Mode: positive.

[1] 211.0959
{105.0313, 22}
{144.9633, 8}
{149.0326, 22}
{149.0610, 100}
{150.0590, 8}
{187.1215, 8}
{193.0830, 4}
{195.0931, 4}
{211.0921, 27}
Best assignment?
[M+H]+ of C11H14O4, probably 2-(2-Hydroxyethoxy)ethyl benzoate, O=C(OCCOCCO)c1ccccc1. Class: Benzene and substituted derivatives. This scan alone may not settle the call. Confidence 0.77. Elutes at 1.5 min.
Peaks: 149.0610 C9H9O2+ (piece *CCOC(=O)c1ccccc1)
Candidates for C11H14O4 [M+H]+, with the chance of each: 77% 2-(2-Hydroxyethoxy)ethyl benzoate, O=C(OCCOCCO)c1ccccc1; 23% other

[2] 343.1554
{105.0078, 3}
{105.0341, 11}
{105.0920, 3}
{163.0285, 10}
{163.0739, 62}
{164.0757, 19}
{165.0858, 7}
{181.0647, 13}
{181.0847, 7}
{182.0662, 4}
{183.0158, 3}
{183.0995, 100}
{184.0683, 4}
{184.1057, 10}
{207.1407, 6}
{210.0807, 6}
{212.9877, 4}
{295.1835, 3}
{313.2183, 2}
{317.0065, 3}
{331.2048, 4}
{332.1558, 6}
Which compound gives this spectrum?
Tentative composition C20H23O5+. Some main peaks are unassigned, so the spectrum may be mixed. Elutes at 1.5 min.

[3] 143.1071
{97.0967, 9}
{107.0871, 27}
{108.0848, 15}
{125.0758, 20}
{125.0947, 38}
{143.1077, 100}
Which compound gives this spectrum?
Ion C8H15O2+, likely [M+H]+ of C8H14O2; structure open. Confidence 0.86. Elutes at 1.5 min.
Peaks: 107.0871 C8H11+ (loss of 2 H2O); 125.0947 C8H13O+ (loss of H2O); 143.1077 C8H15O2+ precursor
Candidates for C8H14O2 [M+H]+, with the chance of each: 43% gamma-Octanolactone, CCCCC1CCC(=O)O1; 10% 5,5-dimethyloxepan-2-one, CC1(C)CCOC(=O)CC1; 6% 2-hydroxy-2,5,5-trimethylcyclopentan-1-one, CC1(C)CCC(C)(O)C1=O; 41% other

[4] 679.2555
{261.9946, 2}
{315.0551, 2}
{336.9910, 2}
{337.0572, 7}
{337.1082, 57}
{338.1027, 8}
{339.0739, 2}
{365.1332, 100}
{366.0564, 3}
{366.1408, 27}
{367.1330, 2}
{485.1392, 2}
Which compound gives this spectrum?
Tentative formulas, best first: C26H48O18P+ 0.13. Elutes at 1.5 min.

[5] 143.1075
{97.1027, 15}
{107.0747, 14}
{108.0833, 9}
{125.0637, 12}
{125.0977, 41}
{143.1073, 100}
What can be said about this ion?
Ion C8H15O2+, likely [M+H]+ of C8H14O2; structure open. Confidence 0.87. Elutes at 1.5 min.
Peaks: 97.1027 C7H13+ (loss of CH2O2); 125.0977 C8H13O+ (loss of H2O); 143.1073 C8H15O2+ precursor
Candidates for C8H14O2 [M+H]+, with the chance of each: 16% 2-ethyl-2,3,4,7-tetrahydrooxepin-4-ol, CCC1CC(O)C=CCO1; 8% CCCC1CCCC(=O)O1; 5% 2,4-dimethyl-5-oxohexanal, CC(=O)C(C)CC(C)C=O; 5% gamma-Octanolactone, CCCCC1CCC(=O)O1; 66% other

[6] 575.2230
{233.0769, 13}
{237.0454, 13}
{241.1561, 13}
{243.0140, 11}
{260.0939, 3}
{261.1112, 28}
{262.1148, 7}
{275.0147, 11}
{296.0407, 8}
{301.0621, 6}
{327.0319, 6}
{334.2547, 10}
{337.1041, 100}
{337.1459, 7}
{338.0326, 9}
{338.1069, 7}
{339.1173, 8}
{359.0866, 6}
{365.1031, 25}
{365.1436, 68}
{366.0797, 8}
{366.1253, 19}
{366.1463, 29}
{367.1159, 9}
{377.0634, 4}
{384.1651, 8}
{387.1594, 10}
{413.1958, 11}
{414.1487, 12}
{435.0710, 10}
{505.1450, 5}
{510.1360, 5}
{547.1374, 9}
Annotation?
Ion C31H36NaO9+, likely [M+Na]+ of C31H36O9; structure open. This scan alone may not settle the call. Confidence 0.74. Elutes at 1.6 min.
Peaks: 233.0769 C11H14NaO4+; 241.1561 C15H22NaO+; 339.1173 C18H20NaO5+; 359.0866 C20H16NaO5+; 435.0710 C21H16NaO9+; 505.1450 C26H26NaO9+ (loss of C5H10)

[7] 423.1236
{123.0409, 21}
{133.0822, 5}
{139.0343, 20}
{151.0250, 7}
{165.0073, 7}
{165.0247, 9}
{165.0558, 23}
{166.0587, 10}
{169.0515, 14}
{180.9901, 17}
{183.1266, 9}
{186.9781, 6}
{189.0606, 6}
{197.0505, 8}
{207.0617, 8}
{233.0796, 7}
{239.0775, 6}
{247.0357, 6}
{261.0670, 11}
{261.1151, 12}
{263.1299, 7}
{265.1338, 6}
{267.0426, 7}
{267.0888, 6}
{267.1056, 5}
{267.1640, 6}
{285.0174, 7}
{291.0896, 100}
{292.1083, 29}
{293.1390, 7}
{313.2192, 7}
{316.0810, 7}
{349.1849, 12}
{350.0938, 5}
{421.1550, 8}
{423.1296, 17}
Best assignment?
Tentatively Oc1ccc(C2Oc3cc(OC4OCC(O)C(O)C4O)cc(O)c3CC2O)cc1O or a related isomer (C20H22O10, [M+H]+). Confidence 0.58. Elutes at 1.6 min.
Peaks: 151.0250 C4H7O6+; 165.0558 C9H9O3+; 169.0515 C8H9O4+; 233.0796 C13H13O4+; 239.0775 C8H15O8+; 261.1151 C15H17O4+; 263.1299 C15H19O4+; 267.0888 C13H15O6+; 291.0896 C15H15O6+; 293.1390 C16H21O5+; 423.1296 C20H23O10+ precursor
Candidates for C20H22O10 [M+H]+, with the chance of each: 21% Oc1ccc(C2Oc3cc(OC4OCC(O)C(O)C4O)cc(O)c3CC2O)cc1O; 8% OCC1OC(Oc2cc(O)c3c(c2)OC(c2ccc(O)c(O)c2)C(O)C3)C(O)C1O; 71% other

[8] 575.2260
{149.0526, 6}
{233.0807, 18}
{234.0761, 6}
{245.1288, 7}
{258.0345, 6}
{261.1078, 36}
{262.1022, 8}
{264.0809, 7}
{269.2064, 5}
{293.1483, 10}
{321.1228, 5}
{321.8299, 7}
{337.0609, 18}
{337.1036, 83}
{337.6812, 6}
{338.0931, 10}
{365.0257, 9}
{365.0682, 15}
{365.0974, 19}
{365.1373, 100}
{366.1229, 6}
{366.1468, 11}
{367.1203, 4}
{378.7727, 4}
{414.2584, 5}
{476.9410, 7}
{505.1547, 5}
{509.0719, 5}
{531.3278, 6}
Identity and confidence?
Ion C31H36NaO9+, likely [M+Na]+ of C31H36O9; structure open. This scan alone may not settle the call. Confidence 0.73. Elutes at 1.6 min.
Peaks: 261.1078 C13H18NaO4+; 293.1483 C18H22NaO2+; 321.1228 C22H18NaO+; 365.0682 C20H13O7+; 365.0974 C19H18NaO6+; 367.1203 C21H19O6+

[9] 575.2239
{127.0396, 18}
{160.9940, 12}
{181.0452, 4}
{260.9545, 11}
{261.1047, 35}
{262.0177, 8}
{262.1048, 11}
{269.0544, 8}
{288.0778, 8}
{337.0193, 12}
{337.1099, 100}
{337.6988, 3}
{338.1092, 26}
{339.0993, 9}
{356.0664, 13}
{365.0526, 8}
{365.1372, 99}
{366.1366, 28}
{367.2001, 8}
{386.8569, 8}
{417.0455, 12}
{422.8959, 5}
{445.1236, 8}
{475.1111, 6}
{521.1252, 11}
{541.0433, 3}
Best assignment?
Ion C31H36NaO9+, likely [M+Na]+ of C31H36O9; structure open. This scan alone may not settle the call. Confidence 0.74. Elutes at 1.6 min.
Peaks: 127.0396 C6H7O3+; 160.9940 CH5O9+; 337.1099 C20H17O5+; 339.0993 C21H16NaO3+; 445.1236 C24H22NaO7+

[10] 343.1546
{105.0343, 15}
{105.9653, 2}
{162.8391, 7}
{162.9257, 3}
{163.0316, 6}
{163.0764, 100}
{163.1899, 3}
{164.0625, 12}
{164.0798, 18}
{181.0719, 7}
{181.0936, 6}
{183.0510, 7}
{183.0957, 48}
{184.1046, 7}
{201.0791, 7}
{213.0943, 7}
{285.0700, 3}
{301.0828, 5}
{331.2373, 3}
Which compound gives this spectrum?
Tentatively Di(propylene glycol) dibenzoate, CC(COCC(C)OC(=O)c1ccccc1)OC(=O)c1ccccc1 or a related isomer (C20H22O5, [M+H]+). Confidence 0.59. Elutes at 1.6 min.
Peaks: 105.0343 C7H5O+; 163.0764 C10H11O2+
Candidates for C20H22O5 [M+H]+, with the chance of each: 30% Di(propylene glycol) dibenzoate, CC(COCC(C)OC(=O)c1ccccc1)OC(=O)c1ccccc1; 20% 2-(2-benzoyloxypropoxy)propyl benzoate, CC(COC(=O)c1ccccc1)OCC(C)OC(=O)c1ccccc1; 10% 3-(3-benzoyloxypropoxy)propyl benzoate, O=C(OCCCOCCCOC(=O)c1ccccc1)c1ccccc1; 4% 3-(2-benzoyloxypropoxy)propyl benzoate, CC(COCCCOC(=O)c1ccccc1)OC(=O)c1ccccc1; 36% other

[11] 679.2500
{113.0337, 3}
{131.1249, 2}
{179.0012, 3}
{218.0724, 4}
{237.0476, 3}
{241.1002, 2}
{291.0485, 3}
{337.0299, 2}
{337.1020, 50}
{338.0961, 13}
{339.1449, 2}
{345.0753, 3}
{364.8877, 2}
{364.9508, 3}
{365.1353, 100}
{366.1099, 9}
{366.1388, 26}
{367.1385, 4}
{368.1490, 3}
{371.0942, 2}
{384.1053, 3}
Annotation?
Tentative composition C35H35N8O5S+. This scan alone may not settle the call. Confidence 0.60. Elutes at 1.6 min.
Candidates for C35H34N8O5S [M+H]+, with the chance of each: 17% [C-]#[N+]C(=Cc1cc2c(s1)-c1ccc(N(C)CCOC(=O)NCc3ccc(COc4nc(N)nc5nc[nH]c45)cc3)cc1C2(C)C)C(=O)OC; 8% COC(=O)C(C#N)=Cc1cc2c(s1)-c1ccc(N(C)CCOC(=O)NCc3ccc(COc4nc(N)nc5nc[nH]c45)cc3)cc1C2(C)C; 75% other

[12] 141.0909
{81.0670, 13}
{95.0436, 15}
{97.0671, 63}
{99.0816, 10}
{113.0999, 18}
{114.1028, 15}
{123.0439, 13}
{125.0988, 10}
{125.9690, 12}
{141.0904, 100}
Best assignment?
Tentative composition C8H13O2+. Some main peaks are unassigned, so the spectrum may be mixed. Elutes at 1.6 min.

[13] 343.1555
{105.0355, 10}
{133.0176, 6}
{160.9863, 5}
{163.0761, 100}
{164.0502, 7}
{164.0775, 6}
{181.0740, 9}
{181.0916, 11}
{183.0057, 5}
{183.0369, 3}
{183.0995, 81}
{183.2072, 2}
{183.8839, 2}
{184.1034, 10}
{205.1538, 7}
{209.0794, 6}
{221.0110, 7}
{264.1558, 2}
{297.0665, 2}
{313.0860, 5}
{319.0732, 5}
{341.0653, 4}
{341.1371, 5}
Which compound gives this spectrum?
Tentative composition C20H23O5+. This scan alone may not settle the call. Some main peaks are unassigned, so the spectrum may be mixed. Elutes at 1.6 min.

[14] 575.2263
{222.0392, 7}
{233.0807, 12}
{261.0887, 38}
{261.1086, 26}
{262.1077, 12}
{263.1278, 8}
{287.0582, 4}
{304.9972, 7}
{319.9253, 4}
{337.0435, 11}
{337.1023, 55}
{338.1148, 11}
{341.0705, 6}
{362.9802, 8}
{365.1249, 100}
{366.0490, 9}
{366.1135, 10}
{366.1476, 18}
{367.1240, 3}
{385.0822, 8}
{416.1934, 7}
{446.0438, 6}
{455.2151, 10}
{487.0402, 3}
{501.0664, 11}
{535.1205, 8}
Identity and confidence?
Ion C31H36NaO9+, likely [M+Na]+ of C31H36O9; structure open. This scan alone may not settle the call. Confidence 0.74. Elutes at 1.6 min.
Peaks: 261.1086 C13H18NaO4+; 287.0582 C15H11O6+; 337.1023 C18H18NaO5+; 455.2151 C28H32NaO4+

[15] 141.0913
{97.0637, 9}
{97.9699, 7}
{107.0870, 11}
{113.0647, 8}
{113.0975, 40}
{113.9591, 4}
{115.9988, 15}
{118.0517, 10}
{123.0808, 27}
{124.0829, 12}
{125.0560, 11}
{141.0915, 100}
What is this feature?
Ion C8H13O2+, likely [M+H]+ of C8H12O2; structure open. Confidence 0.73. Elutes at 1.7 min.
Peaks: 97.0637 C6H9O+ (loss of C2H4O); 113.0975 C7H13O+ (loss of CO); 123.0808 C8H11O+ (loss of H2O); 141.0915 C8H13O2+ precursor
Candidates for C8H12O2 [M+H]+, with the chance of each: 20% [(2Z)-2-butylidenecyclopropyl] formate, CCCC=C1CC1OC=O; 6% 3-hydroxy-5-methylcyclohex-2-ene-1-carbaldehyde, CC1CC(O)=CC(C=O)C1; 3% 3-methylcyclopentane-1,1-dicarbaldehyde, CC1CCC(C=O)(C=O)C1; 71% other

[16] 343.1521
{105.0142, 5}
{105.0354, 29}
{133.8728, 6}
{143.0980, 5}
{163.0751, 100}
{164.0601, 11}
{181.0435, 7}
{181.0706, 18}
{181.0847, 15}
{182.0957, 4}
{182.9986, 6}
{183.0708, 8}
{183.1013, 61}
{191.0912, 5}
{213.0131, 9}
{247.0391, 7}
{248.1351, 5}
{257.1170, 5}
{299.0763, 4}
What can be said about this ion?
Tentatively Di(propylene glycol) dibenzoate, CC(COCC(C)OC(=O)c1ccccc1)OC(=O)c1ccccc1 or a related isomer (C20H22O5, [M+H]+). Confidence 0.59. Elutes at 1.7 min.
Peaks: 163.0751 C10H11O2+; 181.0847 C10H13O3+; 183.1013 C10H15O3+; 191.0912 C8H15O5+; 257.1170 C16H17O3+ (loss of C4H6O2)
Candidates for C20H22O5 [M+H]+, with the chance of each: 30% Di(propylene glycol) dibenzoate, CC(COCC(C)OC(=O)c1ccccc1)OC(=O)c1ccccc1; 20% 2-(2-benzoyloxypropoxy)propyl benzoate, CC(COC(=O)c1ccccc1)OCC(C)OC(=O)c1ccccc1; 10% 3-(3-benzoyloxypropoxy)propyl benzoate, O=C(OCCCOCCCOC(=O)c1ccccc1)c1ccccc1; 4% 3-(2-benzoyloxypropoxy)propyl benzoate, CC(COCCCOC(=O)c1ccccc1)OC(=O)c1ccccc1; 36% other

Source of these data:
Species: Homo sapiens
Acquired on: maXis
Study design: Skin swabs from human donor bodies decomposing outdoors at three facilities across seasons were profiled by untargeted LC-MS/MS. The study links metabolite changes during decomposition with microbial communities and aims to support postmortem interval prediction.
Extract: 80% methanol
Material: skin swab
Clinical group: deceased
Treatment: decomposition of donor body outdoors
Method: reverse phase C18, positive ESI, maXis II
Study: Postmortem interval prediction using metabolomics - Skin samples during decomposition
